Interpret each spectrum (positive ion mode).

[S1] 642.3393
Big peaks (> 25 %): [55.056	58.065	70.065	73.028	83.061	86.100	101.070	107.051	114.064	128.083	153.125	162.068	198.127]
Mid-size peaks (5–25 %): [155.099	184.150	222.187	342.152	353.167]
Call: Ion formula probably C37H49NNaO7+. This ion alone may not settle the call. It comes off at 9.7 min.

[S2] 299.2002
Big peaks (> 25 %): [211.149 [C16H19+ (loss of C4H8O2)]	253.196 [C19H25+ (loss of CH2O2)]]
Mid-size peaks (5–25 %): [95.087	169.105	185.131	196.122	197.132 [C15H17+ (loss of C5H10O2)]	198.138	200.122	210.137	212.152	213.162]
Small peaks (≤ 5 %): [55.054 [C4H7+]	170.101	254.196	264.182	273.856]
Call: Ion formula C20H27O2+; adduct and structure open. This scan alone may not settle the call. Confidence 0.96. It comes off at 9.7 min.

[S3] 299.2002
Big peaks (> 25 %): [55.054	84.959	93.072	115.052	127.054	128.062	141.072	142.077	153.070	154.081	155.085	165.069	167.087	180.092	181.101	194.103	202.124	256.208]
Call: Ion C20H27O2+, likely [M+H]+ of C20H26O2; structure open. It comes off at 9.7 min.

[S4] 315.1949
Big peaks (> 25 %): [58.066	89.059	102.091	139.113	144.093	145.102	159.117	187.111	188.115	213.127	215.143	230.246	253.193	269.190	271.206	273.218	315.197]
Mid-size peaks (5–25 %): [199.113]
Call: Ion C20H27O3+, likely [M+H]+ of C20H26O3; structure open. It comes off at 9.7 min.

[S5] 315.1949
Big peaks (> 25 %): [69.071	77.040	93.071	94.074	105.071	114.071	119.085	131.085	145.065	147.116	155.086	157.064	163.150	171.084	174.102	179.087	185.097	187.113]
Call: Ion C20H27O3+, likely [M+H]+ of C20H26O3; structure open. It comes off at 9.7 min.

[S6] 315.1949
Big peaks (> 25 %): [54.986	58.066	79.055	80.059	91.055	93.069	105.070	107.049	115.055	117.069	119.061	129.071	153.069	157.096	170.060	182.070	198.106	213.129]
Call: Ion formula C20H27O3+; adduct and structure open. It comes off at 9.7 min.

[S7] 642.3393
Big peaks (> 25 %): [97.104	101.069	164.069 [C7H11NNaO2+]	609.295	642.341 [C37H49NNaO7+ precursor]]
Mid-size peaks (5–25 %): [128.084	146.087	155.084	211.119 [C8H19O6+]	211.144	215.121	219.074	250.158 [C16H21NNa+]	251.164 [C15H23O3+]	276.143 [C10H23NNaO6+]	342.168 [C18H25NNaO4+]	357.234	612.294 [C35H43NNaO7+ (loss of C2H6)]]
Call: Ion formula probably C37H49NNaO7+. This ion alone may not settle the call. Confidence 0.61. It comes off at 9.7 min.

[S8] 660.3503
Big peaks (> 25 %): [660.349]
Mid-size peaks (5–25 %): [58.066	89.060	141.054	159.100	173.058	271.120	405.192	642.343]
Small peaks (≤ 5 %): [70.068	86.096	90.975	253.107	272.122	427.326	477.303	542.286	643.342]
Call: Mass differences fit H2O to 642.343. By mass alone: 89.060 C4H9O2+, 86.096 C5H12N+, 58.066 C3H8N+. Commonly read as 89.060 (polyethylene glycol unit), 86.096 (leucine or isoleucine immonium), though other structures fit. It comes off at 9.7 min.

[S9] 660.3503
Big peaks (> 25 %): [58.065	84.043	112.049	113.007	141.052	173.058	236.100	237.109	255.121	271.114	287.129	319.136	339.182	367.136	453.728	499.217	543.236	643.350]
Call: By mass alone: 58.065 C3H8N+. It comes off at 9.7 min.

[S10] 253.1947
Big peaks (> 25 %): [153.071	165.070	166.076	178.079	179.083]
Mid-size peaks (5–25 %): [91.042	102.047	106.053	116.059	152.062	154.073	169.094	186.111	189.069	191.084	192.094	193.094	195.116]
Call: Ion formula probably C19H25+. This scan alone may not settle the call. Some main peaks are unassigned, so the spectrum may be mixed. It comes off at 9.7 min.

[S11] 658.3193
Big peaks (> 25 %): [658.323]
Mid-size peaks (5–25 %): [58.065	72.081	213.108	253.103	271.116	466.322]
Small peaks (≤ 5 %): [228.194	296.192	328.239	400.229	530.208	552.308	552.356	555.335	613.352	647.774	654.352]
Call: By mass alone: 72.081 C4H10N+, 58.065 C3H8N+. It comes off at 9.7 min.

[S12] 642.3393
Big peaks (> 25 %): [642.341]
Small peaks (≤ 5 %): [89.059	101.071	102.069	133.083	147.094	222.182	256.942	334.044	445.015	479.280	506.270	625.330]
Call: Ion formula probably C37H49NNaO7+. This ion alone may not settle the call. It comes off at 9.8 min.

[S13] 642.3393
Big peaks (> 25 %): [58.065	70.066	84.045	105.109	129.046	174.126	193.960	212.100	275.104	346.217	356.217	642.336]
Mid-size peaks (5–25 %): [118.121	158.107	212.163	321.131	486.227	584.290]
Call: By mass alone: 84.045 C4H6NO+, 70.066 C4H8N+, 58.065 C3H8N+. Commonly read as 84.045 (glutamate or glutamine fragment), 70.066 (proline immonium), though other structures fit. It comes off at 9.8 min.

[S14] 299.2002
Big peaks (> 25 %): [155.085	169.101 [C13H13+ (loss of C7H14O2)]	181.101 [C14H13+ (loss of C6H14O2)]	183.117 [C14H15+ (loss of C6H12O2)]	195.117 [C15H15+ (loss of C5H12O2)]	196.125 [C15H16+•]	211.149 [C16H19+ (loss of C4H8O2)]	223.148]
Mid-size peaks (5–25 %): [129.069	142.078 [C11H10+•]	143.084	156.092	168.091	170.107	197.131	209.134	210.140 [C16H18+•]	212.151]
Call: Ion formula C20H27O2+; adduct and structure open. Confidence 1.00. It comes off at 9.8 min.

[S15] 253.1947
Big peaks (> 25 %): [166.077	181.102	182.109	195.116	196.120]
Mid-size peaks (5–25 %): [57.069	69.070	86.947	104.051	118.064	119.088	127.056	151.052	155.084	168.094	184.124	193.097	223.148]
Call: Ion formula probably C19H25+. This scan alone may not settle the call. It comes off at 9.8 min.

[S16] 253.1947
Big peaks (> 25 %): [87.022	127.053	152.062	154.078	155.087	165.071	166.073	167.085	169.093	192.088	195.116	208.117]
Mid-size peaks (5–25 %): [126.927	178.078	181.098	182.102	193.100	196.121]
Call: Ion formula probably C19H25+. This scan alone may not settle the call. Some main peaks are unassigned, so the spectrum may be mixed. It comes off at 9.8 min.

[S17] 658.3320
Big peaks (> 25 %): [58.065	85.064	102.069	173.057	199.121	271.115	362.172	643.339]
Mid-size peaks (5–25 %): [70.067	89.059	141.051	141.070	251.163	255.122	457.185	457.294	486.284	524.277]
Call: By mass alone: 141.070 C11H9+, 58.065 C3H8N+. It comes off at 9.8 min.

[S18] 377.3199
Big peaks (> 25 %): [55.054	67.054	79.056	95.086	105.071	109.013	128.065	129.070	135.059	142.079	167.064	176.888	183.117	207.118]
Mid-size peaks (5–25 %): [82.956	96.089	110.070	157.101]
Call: Ion formula C28H41+; adduct and structure open. This scan alone may not settle the call. It comes off at 9.8 min.

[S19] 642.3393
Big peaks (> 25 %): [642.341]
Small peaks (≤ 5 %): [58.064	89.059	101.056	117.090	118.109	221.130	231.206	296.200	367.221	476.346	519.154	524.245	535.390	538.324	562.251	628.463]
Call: Ion formula probably C37H49NNaO7+. This ion alone may not settle the call. It comes off at 9.8 min.

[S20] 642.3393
Big peaks (> 25 %): [69.033 [C4H5O+]	70.065 [C4H8N+]	84.044 [C4H6NO+]	129.070 [C10H9+]	135.082 [C9H11O+]	169.095	174.126 [C10H17NNa+]	183.148	240.169	340.105	642.340 [C37H49NNaO7+ precursor]]
Mid-size peaks (5–25 %): [58.065 [C3H8N+]	155.081	183.082	214.118	252.217	378.906	386.793]
Call: Ion formula probably C37H49NNaO7+. This ion alone may not settle the call. Confidence 0.56. It comes off at 9.8 min.

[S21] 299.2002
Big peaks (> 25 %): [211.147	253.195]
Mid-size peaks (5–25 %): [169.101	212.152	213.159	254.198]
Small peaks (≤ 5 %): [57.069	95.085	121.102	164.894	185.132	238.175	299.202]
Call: Ion formula C20H27O2+; adduct and structure open. This scan alone may not settle the call. It comes off at 9.8 min.

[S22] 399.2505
Big peaks (> 25 %): [57.070 [C4H9+]]
Mid-size peaks (5–25 %): [55.054 [C4H7+]	58.073	73.029 [C3H5O2+]	98.984 [H4O4P+]	129.092 [C7H13O2+]	185.116	219.070	314.190	367.780]
Small peaks (≤ 5 %): [83.083	133.100	248.817]
Call: Likely Tri(butoxyethyl)phosphate, CCCCOCCOP(=O)(OCCOCCCC)OCCOCCCC (C18H39O7P, [M+H]+). Class: Organic phosphoric acids and derivatives. This scan alone may not settle the call. Confidence 0.79. It comes off at 9.8 min.
Chance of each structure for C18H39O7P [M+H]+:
- Tri(butoxyethyl)phosphate, CCCCOCCOP(=O)(OCCOCCCC)OCCOCCCC: 0.79
- something else: 0.21

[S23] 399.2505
Big peaks (> 25 %): [55.055 [C4H7+]	57.071 [C4H9+]	98.983	289.052]
Mid-size peaks (5–25 %): [121.058	161.064	166.064 [C9H10O3+•]	336.155]
Small peaks (≤ 5 %): [291.105]
Call: Likely Tri(butoxyethyl)phosphate, CCCCOCCOP(=O)(OCCOCCCC)OCCOCCCC or a close isomer (C18H39O7P, [M+H]+). This scan alone may not settle the call. Confidence 0.88. It comes off at 9.8 min.
Chance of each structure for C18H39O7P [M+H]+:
- Tri(butoxyethyl)phosphate, CCCCOCCOP(=O)(OCCOCCCC)OCCOCCCC: 0.44
- tris[2-[(2-methylpropan-2-yl)oxy]ethyl] phosphate, CC(C)(C)OCCOP(=O)(OCCOC(C)(C)C)OCCOC(C)(C)C: 0.06
- something else: 0.50

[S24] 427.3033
Big peaks (> 25 %): [69.034 [C4H5O+]	129.055 [C6H9O3+]]
Mid-size peaks (5–25 %): [57.034 [C3H5O+]	69.071	81.070 [C6H9+]	83.049 [C5H7O+]	83.086 [C6H11+]	95.086 [C7H11+]	99.044 [C5H7O2+]	103.038	107.085 [C8H11+]	109.027	119.085 [C9H11+]	130.059	137.132	147.064	193.159 [C13H21O+]	263.238 [C18H31O+ (loss of C6H12O5)]]
Call: Ion formula probably C24H43O6+. This scan alone may not settle the call. Confidence 0.78. It comes off at 9.8 min.

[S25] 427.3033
Big peaks (> 25 %): [55.055 [C4H7+]	57.070 [C4H9+]	65.039 [C5H5+]	67.055 [C5H7+]	69.033 [C4H5O+]	69.071 [C5H9+]	81.070 [C6H9+]	91.054 [C7H7+]	95.087]
Mid-size peaks (5–25 %): [53.039 [C4H5+]	57.033 [C3H5O+]	58.065	83.086 [C6H11+]	93.070 [C7H9+]	117.067	119.088	155.087	233.051]
Call: Ion formula probably C24H43O6+. This scan alone may not settle the call. Confidence 0.74. It comes off at 9.8 min.

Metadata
Species: Tolypocladium inflatum
MS platform: 6545 Q-TOF LC/MS
Preparation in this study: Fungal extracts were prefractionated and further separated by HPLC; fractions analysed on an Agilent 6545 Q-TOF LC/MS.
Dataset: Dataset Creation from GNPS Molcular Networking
